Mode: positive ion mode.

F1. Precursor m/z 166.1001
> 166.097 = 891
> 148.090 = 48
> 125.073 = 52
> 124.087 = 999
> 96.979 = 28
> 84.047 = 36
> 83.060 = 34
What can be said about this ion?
C8H12N3O+; most likely C8H11N3O as [M+H]+. No structure assigned. RT 9.5 min.
Fragment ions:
- 124.087 C6H10N3+ (loss of C2H2O)
- 125.073 C6H9N2O+ (loss of C2H3N)
- 166.097 precursor
Chance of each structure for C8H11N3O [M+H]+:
- CC(=O)Nc1nc(N)ccc1C (in silico): 0.08
- N-(5-cyclopropyl-1H-imidazol-2-yl)acetamide, CC(=O)Nc1ncc(C2CC2)[nH]1: 0.03
- CC(=O)Nc1cc(C)cc(N)n1 (in silico): 0.03
- CC(=O)Nc1ccc(C)c(N)n1 (in silico): 0.03
- other: 0.83

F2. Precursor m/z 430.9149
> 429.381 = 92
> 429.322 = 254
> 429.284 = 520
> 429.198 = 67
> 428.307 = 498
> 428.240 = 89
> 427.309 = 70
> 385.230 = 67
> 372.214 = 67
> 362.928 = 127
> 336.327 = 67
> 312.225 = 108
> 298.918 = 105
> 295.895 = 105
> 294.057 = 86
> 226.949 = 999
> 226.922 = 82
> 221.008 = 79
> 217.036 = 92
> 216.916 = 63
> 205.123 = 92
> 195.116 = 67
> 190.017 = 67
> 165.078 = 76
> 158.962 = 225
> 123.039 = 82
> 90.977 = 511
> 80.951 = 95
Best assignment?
Likely inorganic or metal-containing ion. This scan alone may not settle the call. RT 9.6 min.

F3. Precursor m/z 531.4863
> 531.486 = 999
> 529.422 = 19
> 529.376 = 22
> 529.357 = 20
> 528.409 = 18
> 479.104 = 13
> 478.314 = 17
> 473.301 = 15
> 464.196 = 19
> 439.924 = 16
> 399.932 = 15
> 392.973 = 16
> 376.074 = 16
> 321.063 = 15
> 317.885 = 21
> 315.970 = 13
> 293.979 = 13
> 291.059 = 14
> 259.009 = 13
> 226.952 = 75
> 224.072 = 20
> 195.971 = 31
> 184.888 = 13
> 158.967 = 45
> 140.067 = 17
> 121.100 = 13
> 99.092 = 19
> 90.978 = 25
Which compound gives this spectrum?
Ion formula C32H64N2NaO2+; adduct and structure open. This ion alone may not settle the call. RT 9.6 min.

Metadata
Organism or sample type: Homo sapiens
Instrument: impact
Extract: ethanol-water (9:1)
Time: day 2
Clinical group: healthy
Material: feces
Method: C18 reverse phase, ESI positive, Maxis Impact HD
Data set: Malawi Legume Study
Tags: Stool, metabolomics
